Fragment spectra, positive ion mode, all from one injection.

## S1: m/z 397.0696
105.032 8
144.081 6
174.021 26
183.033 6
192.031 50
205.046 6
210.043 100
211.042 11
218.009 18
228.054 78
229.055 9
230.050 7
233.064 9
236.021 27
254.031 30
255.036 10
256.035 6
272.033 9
Tentative formulas, best first: C16H17N2O8S+, score 0.17. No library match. Observed at 1.3 min.

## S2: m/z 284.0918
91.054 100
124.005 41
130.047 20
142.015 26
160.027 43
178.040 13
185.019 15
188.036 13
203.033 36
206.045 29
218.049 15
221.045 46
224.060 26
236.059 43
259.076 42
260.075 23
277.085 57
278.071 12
Losses from the precursor: C6H6 to 206.045. No formula scored well. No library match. Observed at 1.6 min.

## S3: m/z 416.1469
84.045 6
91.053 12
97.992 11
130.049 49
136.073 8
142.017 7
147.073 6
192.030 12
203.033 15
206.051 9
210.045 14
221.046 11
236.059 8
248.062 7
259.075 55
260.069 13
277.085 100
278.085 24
By mass alone: 84.045 C4H6NO+. Tentative formulas, best first: C17H26N3O7S+, score 0.09. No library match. Observed at 1.6 min.

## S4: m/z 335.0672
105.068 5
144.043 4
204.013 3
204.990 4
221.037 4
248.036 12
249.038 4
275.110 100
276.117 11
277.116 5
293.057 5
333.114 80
The ion is C13H16N2NaO5S+. This ion alone may not settle the call. Much of the strong signal is not assigned to this ion. Observed at 1.7 min.

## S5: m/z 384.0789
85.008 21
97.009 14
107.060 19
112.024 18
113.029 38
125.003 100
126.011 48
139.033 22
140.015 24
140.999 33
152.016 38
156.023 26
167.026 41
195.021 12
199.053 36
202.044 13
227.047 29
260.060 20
Likely formula C14H17N5O4S2 ([M+H]+, ion C14H18N5O4S2+). Observed at 2.5 min.
Chance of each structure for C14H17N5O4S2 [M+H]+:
0.11 COCC1=CSC2C(NC(=O)C(=NOC)c3csc(N)n3)C(=O)N2C1 (in silico)
0.89 none of these
Peak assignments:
m/z 227.047 C9H11N2O3S+
m/z 199.053 C8H11N2O2S+
m/z 195.021 C8H7N2O2S+
m/z 167.026 C7H7N2OS+
m/z 156.023 C5H6N3OS+
m/z 152.016 C7H6NOS+
m/z 140.999 C6H5O2S+
m/z 140.015 C6H6NOS+
m/z 139.033 C6H7N2S+
m/z 126.011 C4H4N3S+
m/z 107.060 C6H7N2+
m/z 97.009 C5H5S+

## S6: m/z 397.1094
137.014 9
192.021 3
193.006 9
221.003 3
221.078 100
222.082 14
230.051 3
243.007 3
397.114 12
Likely formula C16H22O10 ([M+Na]+, ion C16H22NaO10+). Class: Organooxygen compounds. This ion alone may not settle the call. Observed at 2.7 min.
Peak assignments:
m/z 221.078 C10H14NaO4+

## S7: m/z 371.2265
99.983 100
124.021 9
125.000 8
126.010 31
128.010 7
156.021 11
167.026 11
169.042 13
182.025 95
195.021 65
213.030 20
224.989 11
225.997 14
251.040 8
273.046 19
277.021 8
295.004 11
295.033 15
The ion is C16H35O9+. This scan alone may not settle the call. Much of the strong signal is not assigned to this ion. Observed at 2.8 min.

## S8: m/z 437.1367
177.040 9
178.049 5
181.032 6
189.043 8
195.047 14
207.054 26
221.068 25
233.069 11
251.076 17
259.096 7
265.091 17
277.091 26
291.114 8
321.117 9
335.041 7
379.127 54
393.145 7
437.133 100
Likely metal adduct ion. Observed at 2.8 min.

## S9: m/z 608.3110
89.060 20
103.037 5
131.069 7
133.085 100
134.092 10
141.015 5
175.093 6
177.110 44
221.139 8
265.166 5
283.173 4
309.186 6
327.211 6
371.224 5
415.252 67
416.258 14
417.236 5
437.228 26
By mass alone: 103.037 C4H7O3+, 89.060 C4H9O2+. No formula scored well. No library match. Observed at 2.8 min.

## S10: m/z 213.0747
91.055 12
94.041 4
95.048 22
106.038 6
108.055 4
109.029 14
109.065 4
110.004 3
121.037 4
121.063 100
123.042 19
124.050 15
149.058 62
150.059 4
Likely formula C10H12O5 ([M+H]+, ion C10H13O5+). Observed at 2.9 min.
Peak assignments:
m/z 149.058 C9H9O2+ (CH2O2 + H2O lost)
m/z 123.042 C7H7O2+ (C3H6O3 lost)
m/z 121.063 C8H9O+ (C2H4O4 lost)
m/z 109.065 C7H9O+
m/z 109.029 C6H5O2+
m/z 95.048 C6H7O+
m/z 91.055 C7H7+

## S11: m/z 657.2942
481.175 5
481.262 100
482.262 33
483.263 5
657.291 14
Likely formula C26H50O17 ([M+Na]+, ion C26H50NaO17+). Observed at 3.0 min.
Chance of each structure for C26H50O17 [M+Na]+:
0.15 O=C(O)C1OC(OCCOCCOCCOCCOCCOCCOCCOCCOCCOCCO)C(O)C(O)C1O (in silico)
0.85 none of these
Peak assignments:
m/z 657.291 C26H50NaO17+ (precursor)
m/z 481.175 C16H33O16+

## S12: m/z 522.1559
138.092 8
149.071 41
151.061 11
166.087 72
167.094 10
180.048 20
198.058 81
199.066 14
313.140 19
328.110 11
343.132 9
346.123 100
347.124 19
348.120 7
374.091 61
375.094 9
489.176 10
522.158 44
Ion formula probably C23H28N3O9S+. Observed at 3.0 min.
Peak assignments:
m/z 166.087 C9H12NO2+
m/z 151.061 C5H11O5+
m/z 149.071 C8H9N2O+
m/z 138.092 C8H12NO+

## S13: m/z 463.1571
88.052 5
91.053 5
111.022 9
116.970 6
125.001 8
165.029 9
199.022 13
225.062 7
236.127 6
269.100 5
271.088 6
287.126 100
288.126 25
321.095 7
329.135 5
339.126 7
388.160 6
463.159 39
Ion formula probably C21H28NaO10+. Observed at 3.7 min.
Peak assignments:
m/z 463.159 C21H28NaO10+ (precursor)
m/z 165.029 C10H6NaO+

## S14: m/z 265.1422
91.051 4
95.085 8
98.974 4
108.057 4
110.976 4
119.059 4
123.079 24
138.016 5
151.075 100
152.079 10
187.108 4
Tentatively Gamma-CEHC, Cc1c(O)cc2c(c1C)OC(C)(CCC(=O)O)CC2 (C15H20O4, [M+H]+). Class: Benzopyrans. Observed at 3.7 min.
Chance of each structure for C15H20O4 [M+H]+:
0.58 Gamma-CEHC, Cc1c(O)cc2c(c1C)OC(C)(CCC(=O)O)CC2
0.05 Cc1cc2c(c(C)c1O)CC(CC(=O)O)C(C)(C)O2
0.04 Cc1cc2c(c(C)c1O)CCC(C)(CCC(=O)O)O2
0.03 Cc1cc(O)c(C)c2c1OC(C)(CCC(=O)O)CC2
0.30 none of these
Peak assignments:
m/z 151.075 C9H11O2+
m/z 123.079 C8H11O+
m/z 95.085 C7H11+

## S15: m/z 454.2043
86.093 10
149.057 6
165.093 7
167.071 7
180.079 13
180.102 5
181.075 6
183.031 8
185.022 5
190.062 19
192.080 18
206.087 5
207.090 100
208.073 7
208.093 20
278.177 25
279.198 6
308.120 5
Ion formula probably C22H32NO9+. This scan alone may not settle the call. Observed at 3.9 min.

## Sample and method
Source: Homo sapiens
Instrument: maXis
Study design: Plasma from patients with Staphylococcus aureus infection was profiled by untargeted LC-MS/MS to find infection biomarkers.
Material: plasma
Dataset: S aureus infection biomarkers
